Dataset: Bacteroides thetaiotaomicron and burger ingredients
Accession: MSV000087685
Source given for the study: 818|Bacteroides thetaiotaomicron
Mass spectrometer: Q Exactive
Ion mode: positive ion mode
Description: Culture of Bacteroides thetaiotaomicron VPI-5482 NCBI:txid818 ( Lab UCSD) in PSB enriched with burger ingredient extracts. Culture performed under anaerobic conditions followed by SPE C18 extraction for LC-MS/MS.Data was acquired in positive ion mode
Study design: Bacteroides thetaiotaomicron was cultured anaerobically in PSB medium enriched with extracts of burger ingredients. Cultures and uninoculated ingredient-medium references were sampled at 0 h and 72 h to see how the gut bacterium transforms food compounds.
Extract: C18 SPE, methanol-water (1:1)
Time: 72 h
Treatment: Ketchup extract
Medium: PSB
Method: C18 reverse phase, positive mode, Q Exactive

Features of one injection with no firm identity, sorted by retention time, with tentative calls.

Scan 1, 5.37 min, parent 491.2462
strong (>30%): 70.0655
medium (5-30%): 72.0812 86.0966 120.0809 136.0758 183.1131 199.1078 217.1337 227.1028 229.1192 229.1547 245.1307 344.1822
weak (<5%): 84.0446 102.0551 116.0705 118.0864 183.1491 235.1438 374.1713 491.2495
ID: Fragments with one fitting formula: 136.0758 C8H10NO+, 120.0809 C8H10N+, 86.0966 C5H12N+, 72.0812 C4H10N+, 70.0655 C4H8N+. No confident formula. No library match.

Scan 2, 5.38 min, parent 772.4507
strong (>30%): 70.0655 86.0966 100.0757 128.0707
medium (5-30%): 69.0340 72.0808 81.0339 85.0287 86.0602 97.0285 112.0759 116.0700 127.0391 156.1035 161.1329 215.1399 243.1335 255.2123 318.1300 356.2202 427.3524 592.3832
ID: Fragments with one fitting formula: 161.1329 C12H17+, 128.0707 C6H10NO2+, 127.0391 C6H7O3+, 112.0759 C6H10NO+, 100.0757 C5H10NO+, 97.0285 C5H5O2+, 86.0966 C5H12N+, 86.0602 C4H8NO+, 85.0287 C4H5O2+, 81.0339 C5H5O+, 72.0808 C4H10N+, 70.0655 C4H8N+, 69.0340 C4H5O+. No confident formula. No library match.

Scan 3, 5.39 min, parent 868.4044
strong (>30%): 70.0655 [C4H8N+]
medium (5-30%): 86.0967 [C5H12N+] 98.0602 [C5H8NO+] 102.0550 [C4H8NO2+] 126.0550 [C6H8NO2+] 195.1130 [C10H15N2O2+] 199.1080 [C9H15N2O3+] 216.0988 217.0827 227.1028 [C10H15N2O4+] 278.1135 [C13H16N3O4+] 296.1246 [C13H18N3O5+] 296.1611 324.1557 [C15H22N3O5+]
weak (<5%): 87.0554 197.1289 [C10H17N2O2+] 228.1337 [C10H18N3O3+] 250.1200 340.1864 [C16H26N3O5+] 409.2451 437.2403 522.2177
ID: Likely formula C37H57N9O15 ([M+H]+, ion C37H58N9O15+). Class: Polypeptides. Confidence 0.87.

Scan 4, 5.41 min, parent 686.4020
strong (>30%): 70.0655 [C4H8N+] 86.0966 [C5H12N+]
medium (5-30%): 72.0812 [C4H10N+] 112.0870 [C5H10N3+] 120.0808 [C8H10N+] 127.0868 [C6H11N2O+] 155.0815 [C7H11N2O2+] 157.1084 [C6H13N4O+] 169.1086 [C7H13N4O+] 197.1037 [C8H13N4O2+] 215.1391 [C10H19N2O3+] 229.1549 [C11H21N2O3+] 230.1136 [C9H16N3O4+] 231.0981 [C9H15N2O5+] 243.1339 [C11H19N2O4+] 244.1366
weak (<5%): 136.0762 [C8H10NO+] 183.1488 [C10H19N2O+] 213.0879 216.1420 217.1336 [C13H17N2O+] 231.1186
ID: Ion formula probably C33H52N9O7+. Confidence 0.76.

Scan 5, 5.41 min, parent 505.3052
strong (>30%): 70.0655 [C4H8N+] 229.1549 [C11H21N2O3+]
medium (5-30%): 86.0966 [C5H12N+] 136.0758 [C8H10NO+] 183.1493 [C10H19N2O+] 249.1600 [C14H21N2O2+]
ID: Tentatively CCC(C)C(NC(=O)C1CCCN1C(=O)C(NC(=O)C(N)Cc1ccc(O)cc1)C(C)CC)C(=O)O or a related isomer (C26H40N4O6, [M+H]+). Confidence 0.53.

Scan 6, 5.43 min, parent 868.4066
strong (>30%): 70.0655 [C4H8N+] 324.1556 [C15H22N3O5+]
medium (5-30%): 86.0966 [C5H12N+] 98.0602 [C5H8NO+] 102.0551 [C4H8NO2+] 126.0549 [C6H8NO2+] 167.1177 [C9H15N2O+] 171.0754 195.1125 [C10H15N2O2+] 199.1086 [C9H15N2O3+] 216.0980 [C8H14N3O4+] 217.0815 [C8H13N2O5+] 227.1035 278.1134 [C13H16N3O4+] 296.1247 296.1607 [C14H22N3O4+] 522.2200
weak (<5%): 130.0502 152.0186 [C3H6NO6+] 229.1543 [C11H21N2O3+] 329.1820 409.2421
ID: Likely formula C37H57N9O15 ([M+H]+, ion C37H58N9O15+). Class: Polypeptides. Confidence 0.87.

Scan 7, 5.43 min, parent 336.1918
strong (>30%): 86.0966 [C5H12N+] 120.0809 [C8H10N+] 143.1181 [C7H15N2O+ (loss of C10H11NO3)] 177.1024 [C10H13N2O+ (loss of C7H13NO3)]
medium (5-30%): 70.0655 [C4H8N+] 132.1020 [C6H14NO2+] 166.0865 [C9H12NO2+ (loss of C8H14N2O2)] 171.1130 [C8H15N2O2+ (loss of C9H11NO2)] 189.1236 [C8H17N2O3+ (loss of C9H9NO)] 205.0973 [C11H13N2O2+ (loss of C6H13NO2)]
weak (<5%): 72.0811
ID: Tentatively Gly-Leu-Phe, CC(C)CC(NC(=O)CN)C(=O)NC(Cc1ccccc1)C(=O)O or a related isomer (C17H25N3O4, [M+H]+). Class: Carboxylic acids and derivatives. Confidence 0.52.
Candidates for C17H25N3O4 [M+H]+, with the chance of each: Gly-Leu-Phe, CC(C)CC(NC(=O)CN)C(=O)NC(Cc1ccccc1)C(=O)O (29%); Gly-Phe-Leu, CC(C)CC(NC(=O)C(Cc1ccccc1)NC(=O)CN)C(=O)O (5%); Gly-Phe-Ile, CCC(C)C(NC(=O)C(Cc1ccccc1)NC(=O)CN)C(=O)O (5%); Gly-Ile-Phe, CCC(C)C(NC(=O)CN)C(=O)NC(Cc1ccccc1)C(=O)O (5%); other (56%)

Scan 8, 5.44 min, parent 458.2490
strong (>30%): 70.0655 [C4H8N+] 72.0811 [C4H10N+] 86.0966 [C5H12N+] 430.2568 [C21H32N7O3+ (loss of CO)] 458.2512 [precursor]
medium (5-30%): 112.0871 [C5H10N3+] 115.0867 [C5H11N2O+] 116.0706 [C5H10NO2+] 120.0809 [C8H10N+] 127.0865 [C6H11N2O+] 129.1022 [C6H13N2O+] 136.0759 [C8H10NO+] 143.1180 [C7H15N2O+] 155.0813 [C7H11N2O2+] 157.1090 [C6H13N4O+] 169.1089 [C7H13N4O+] 197.1035 [C8H13N4O2+] 214.1185 [C9H16N3O3+] 217.1339 [C13H17N2O+] 229.1549 [C11H21N2O3+]
weak (<5%): 84.0445 [C4H6NO+] 171.1128 [C8H15N2O2+]
ID: Likely formula C22H31N7O4 ([M+H]+, ion C22H32N7O4+). Confidence 0.75.
Candidates for C22H31N7O4 [M+H]+, with the chance of each: N=C(N)NCCCC1NC(=O)CNC(=O)C2CCCN2C(=O)C(Cc2ccccc2)NC1=O (in silico) (10%); N=C(N)NCCCC1NC(=O)C(Cc2ccccc2)NC(=O)C2CCCN2C(=O)CNC1=O (in silico) (3%); other (87%)

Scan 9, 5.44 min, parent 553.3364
strong (>30%): 70.0655 [C4H8N+] 229.1549 [C11H21N2O3+] 326.2076 [C16H28N3O4+]
medium (5-30%): 86.0966 [C5H12N+] 98.0601 [C5H8NO+] 126.0550 [C6H8NO2+] 200.1394 [C9H18N3O2+] 228.1345 [C10H18N3O3+]
weak (<5%): 72.0811 [C4H10N+] 141.1022 155.1180 [C8H15N2O+] 183.1128 195.1129 [C10H15N2O2+] 325.1875
ID: Tentatively CCC(C)C(NC(=O)C(N)CC(N)=O)C(=O)N1CCCC1C(=O)N1CCCC1C(=O)NC(CC(C)C)C(=O)O or a related isomer (C26H44N6O7, [M+H]+). Class: Polypeptides. This scan alone may not settle the call. Confidence 0.52.
Candidates for C26H44N6O7 [M+H]+, with the chance of each: CCC(C)C(NC(=O)C(N)CC(N)=O)C(=O)N1CCCC1C(=O)N1CCCC1C(=O)NC(CC(C)C)C(=O)O (30%); CCC(C)C(NC(=O)C1CCCN1C(=O)C1CCCN1C(=O)C(NC(=O)C(N)CC(N)=O)C(C)CC)C(=O)O (in silico) (9%); other (61%)

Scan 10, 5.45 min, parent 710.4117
strong (>30%): 70.0655 [C4H8N+] 72.0811 [C4H10N+] 86.0965 [C5H12N+] 215.1393 [C10H19N2O3+]
medium (5-30%): 127.0866 [C6H11N2O+] 155.0815 [C7H11N2O2+] 169.1335 [C9H17N2O+] 181.0971 [C9H13N2O2+] 197.1287 [C10H17N2O2+] 199.1074 [C9H15N2O3+] 209.0918 [C10H13N2O3+] 227.1028 [C10H15N2O4+] 244.1293 [C10H18N3O4+] 272.1612 280.1657 [C14H22N3O3+] 308.1602 [C15H22N3O4+] 393.2496
weak (<5%): 55.0548 [C4H7+] 147.0766 185.1642 230.1145 421.2475
ID: Likely CC(C)CC(NC(=O)C(NC(=O)C1CCCN1C(=O)C(N)CCC(=O)O)C(C)C)C(=O)NCC(=O)N1CCCC1C(=O)NC(C(=O)O)C(C)C or a close isomer (C33H55N7O10, [M+H]+). Confidence 0.74.
Candidates for C33H55N7O10 [M+H]+, with the chance of each: CC(C)CC(NC(=O)C(NC(=O)C1CCCN1C(=O)C(N)CCC(=O)O)C(C)C)C(=O)NCC(=O)N1CCCC1C(=O)NC(C(=O)O)C(C)C (74%); other (26%)

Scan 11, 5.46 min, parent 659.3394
strong (>30%): 70.0655 [C4H8N+] 217.1338 [C13H17N2O+] 245.1127 [C10H17N2O5+]
medium (5-30%): 72.0811 [C4H10N+] 120.0807 [C8H10N+] 268.1654 [C13H22N3O3+]
weak (<5%): 86.0965 141.1022 143.1180 148.0607 169.0970 171.1129 [C8H15N2O2+] 387.2369 489.2327
ID: Likely CC(NC(=O)C(N)C(C)C)C(=O)N1CCCC1C(=O)NC(Cc1ccccc1)C(=O)N1CCCC1C(=O)NC(CCC(=O)O)C(=O)O or a close isomer (C32H46N6O9, [M+H]+). Class: Carboxylic acids and derivatives. Confidence 0.74.
Candidates for C32H46N6O9 [M+H]+, with the chance of each: CC(NC(=O)C(N)C(C)C)C(=O)N1CCCC1C(=O)NC(Cc1ccccc1)C(=O)N1CCCC1C(=O)NC(CCC(=O)O)C(=O)O (74%); other (26%)

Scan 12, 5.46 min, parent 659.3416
strong (>30%): 70.0655 [C4H8N+] 245.1127 [C10H17N2O5+]
medium (5-30%): 72.0811 [C4H10N+] 120.0807 [C8H10N+] 217.1338 [C13H17N2O+]
weak (<5%): 86.0965 141.1019 143.1179 [C7H15N2O+] 148.0601 169.0976 171.1131 [C8H15N2O2+] 268.1658 [C13H22N3O3+] 489.2338
ID: Likely CC(NC(=O)C(N)C(C)C)C(=O)N1CCCC1C(=O)NC(Cc1ccccc1)C(=O)N1CCCC1C(=O)NC(CCC(=O)O)C(=O)O or a close isomer (C32H46N6O9, [M+H]+). Class: Carboxylic acids and derivatives. Confidence 0.74.
Candidates for C32H46N6O9 [M+H]+, with the chance of each: CC(NC(=O)C(N)C(C)C)C(=O)N1CCCC1C(=O)NC(Cc1ccccc1)C(=O)N1CCCC1C(=O)NC(CCC(=O)O)C(=O)O (74%); other (26%)

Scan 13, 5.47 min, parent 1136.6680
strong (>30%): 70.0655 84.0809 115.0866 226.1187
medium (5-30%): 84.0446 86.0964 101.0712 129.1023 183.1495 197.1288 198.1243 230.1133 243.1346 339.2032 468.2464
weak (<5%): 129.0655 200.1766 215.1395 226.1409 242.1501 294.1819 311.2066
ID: Fragments with one fitting formula: 129.1023 C6H13N2O+, 115.0866 C5H11N2O+, 101.0712 C4H9N2O+, 86.0964 C5H12N+, 84.0809 C5H10N+, 84.0446 C4H6NO+, 70.0655 C4H8N+. No confident formula. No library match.

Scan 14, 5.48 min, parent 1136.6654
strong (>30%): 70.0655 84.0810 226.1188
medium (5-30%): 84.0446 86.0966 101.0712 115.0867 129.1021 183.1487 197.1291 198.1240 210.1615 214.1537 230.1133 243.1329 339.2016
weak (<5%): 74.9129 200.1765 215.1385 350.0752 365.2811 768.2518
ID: Fragments with one fitting formula: 129.1021 C6H13N2O+, 115.0867 C5H11N2O+, 101.0712 C4H9N2O+, 86.0966 C5H12N+, 84.0810 C5H10N+, 84.0446 C4H6NO+, 70.0655 C4H8N+. No confident formula. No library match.

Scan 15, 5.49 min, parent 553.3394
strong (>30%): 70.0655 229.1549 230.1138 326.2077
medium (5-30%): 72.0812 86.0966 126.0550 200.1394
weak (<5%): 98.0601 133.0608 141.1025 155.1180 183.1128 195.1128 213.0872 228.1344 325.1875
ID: Fragments with one fitting formula: 126.0550 C6H8NO2+, 86.0966 C5H12N+, 72.0812 C4H10N+, 70.0655 C4H8N+. Candidate ion formulas, none certain: C31H45N4O5+, score 0.34. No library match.

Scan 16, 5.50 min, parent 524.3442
strong (>30%): 70.0655 [C4H8N+] 116.0707 [C5H10NO2+] 169.1337 [C9H17N2O+] 197.1286 [C10H17N2O2+]
medium (5-30%): 72.0811 [C4H10N+] 86.0966 [C5H12N+] 185.1651 [C10H21N2O+] 213.1599 [C11H21N2O2+] 215.1397 [C10H19N2O3+] 310.2126 [C16H28N3O3+] 312.1920 [C15H26N3O4+]
weak (<5%): 120.0807 183.1495 211.1442 296.1973 381.2856 [C20H37N4O3+ (loss of C6H9NO3)] 409.2787
ID: Tentatively CC(C)CC(NC(=O)C(N)C(C)C)C(=O)N1CCCC1C(=O)NC(C(=O)N1CCCC1C(=O)O)C(C)C or a related isomer (C26H45N5O6, [M+H]+). Class: Polypeptides. Confidence 0.61.
Candidates for C26H45N5O6 [M+H]+, with the chance of each: CC(C)CC(NC(=O)C(N)C(C)C)C(=O)N1CCCC1C(=O)NC(C(=O)N1CCCC1C(=O)O)C(C)C (61%); CCC(C)C(NC(=O)C(N)C(C)C)C(=O)N1CCCC1C(=O)NC(C(=O)N1CCCC1C(=O)O)C(C)C (in silico) (3%); other (36%)

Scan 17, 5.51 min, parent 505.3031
strong (>30%): 70.0655 [C4H8N+] 229.1549 [C11H21N2O3+]
medium (5-30%): 86.0966 [C5H12N+] 136.0758 [C8H10NO+] 249.1599 [C14H21N2O2+]
weak (<5%): 183.1494 [C10H19N2O+]
ID: Tentatively CCC(C)C(NC(=O)C1CCCN1C(=O)C(NC(=O)C(N)Cc1ccc(O)cc1)C(C)CC)C(=O)O or a related isomer (C26H40N4O6, [M+H]+). Confidence 0.53.

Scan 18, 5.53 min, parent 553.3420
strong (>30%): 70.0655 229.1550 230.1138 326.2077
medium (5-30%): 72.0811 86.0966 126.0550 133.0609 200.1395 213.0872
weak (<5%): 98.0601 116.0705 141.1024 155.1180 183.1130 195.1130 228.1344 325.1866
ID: Fragments with one fitting formula: 126.0550 C6H8NO2+, 86.0966 C5H12N+, 72.0811 C4H10N+, 70.0655 C4H8N+. Candidate ion formulas, none certain: C28H49N4O5S+, score 0.24. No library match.

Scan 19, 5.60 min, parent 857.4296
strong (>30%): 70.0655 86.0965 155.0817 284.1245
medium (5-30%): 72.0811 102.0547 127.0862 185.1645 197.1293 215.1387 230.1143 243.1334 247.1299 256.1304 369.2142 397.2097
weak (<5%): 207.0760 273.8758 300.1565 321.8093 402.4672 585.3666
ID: Fragments with one fitting formula: 155.0817 C7H11N2O2+, 102.0547 C4H8NO2+, 86.0965 C5H12N+, 72.0811 C4H10N+, 70.0655 C4H8N+. No confident formula. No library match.

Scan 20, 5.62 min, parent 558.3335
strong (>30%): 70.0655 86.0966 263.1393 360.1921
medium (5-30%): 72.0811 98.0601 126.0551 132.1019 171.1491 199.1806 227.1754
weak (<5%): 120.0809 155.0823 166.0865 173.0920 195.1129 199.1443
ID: Fragments with one fitting formula: 171.1491 C9H19N2O+, 132.1019 C6H14NO2+, 126.0551 C6H8NO2+, 98.0601 C5H8NO+, 86.0966 C5H12N+, 72.0811 C4H10N+, 70.0655 C4H8N+. Candidate ion formulas, none certain: C34H44N3O4+, score 0.41. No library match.

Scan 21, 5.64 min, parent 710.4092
strong (>30%): 70.0655 [C4H8N+] 72.0812 [C4H10N+] 86.0966 [C5H12N+] 215.1394 [C10H19N2O3+]
medium (5-30%): 127.0867 [C6H11N2O+] 155.0818 [C7H11N2O2+] 169.1340 [C9H17N2O+] 181.0975 [C9H13N2O2+] 197.1287 [C10H17N2O2+] 199.1080 [C9H15N2O3+] 209.0926 [C10H13N2O3+] 227.1031 [C10H15N2O4+] 272.1606 [C12H22N3O4+] 280.1657 [C14H22N3O3+] 393.2509 [C20H33N4O4+]
weak (<5%): 55.0549 [C4H7+] 84.0811 120.0808 171.0768 185.1648 308.1620 421.2476
ID: Likely CC(C)CC(NC(=O)C(NC(=O)C1CCCN1C(=O)C(N)CCC(=O)O)C(C)C)C(=O)NCC(=O)N1CCCC1C(=O)NC(C(=O)O)C(C)C or a close isomer (C33H55N7O10, [M+H]+). Confidence 0.74.
Candidates for C33H55N7O10 [M+H]+, with the chance of each: CC(C)CC(NC(=O)C(NC(=O)C1CCCN1C(=O)C(N)CCC(=O)O)C(C)C)C(=O)NCC(=O)N1CCCC1C(=O)NC(C(=O)O)C(C)C (74%); other (26%)

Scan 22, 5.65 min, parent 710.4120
strong (>30%): 70.0655 [C4H8N+] 72.0811 [C4H10N+] 86.0966 [C5H12N+] 215.1395 [C10H19N2O3+]
medium (5-30%): 120.0810 [C8H10N+] 127.0868 [C6H11N2O+] 155.0817 [C7H11N2O2+] 169.1337 [C9H17N2O+] 181.0974 [C9H13N2O2+] 197.1286 [C10H17N2O2+] 199.1080 [C9H15N2O3+] 209.0923 [C10H13N2O3+] 272.1598 280.1664 [C14H22N3O3+] 308.1621 [C16H18N7+] 393.2496
weak (<5%): 55.0549 [C4H7+] 84.0812 102.0554 110.0715 171.0759 227.1026 [C10H15N2O4+]
ID: Likely CC(C)CC(NC(=O)C(NC(=O)C1CCCN1C(=O)C(N)CCC(=O)O)C(C)C)C(=O)NCC(=O)N1CCCC1C(=O)NC(C(=O)O)C(C)C or a close isomer (C33H55N7O10, [M+H]+). Confidence 0.74.
Candidates for C33H55N7O10 [M+H]+, with the chance of each: CC(C)CC(NC(=O)C(NC(=O)C1CCCN1C(=O)C(N)CCC(=O)O)C(C)C)C(=O)NCC(=O)N1CCCC1C(=O)NC(C(=O)O)C(C)C (74%); other (26%)
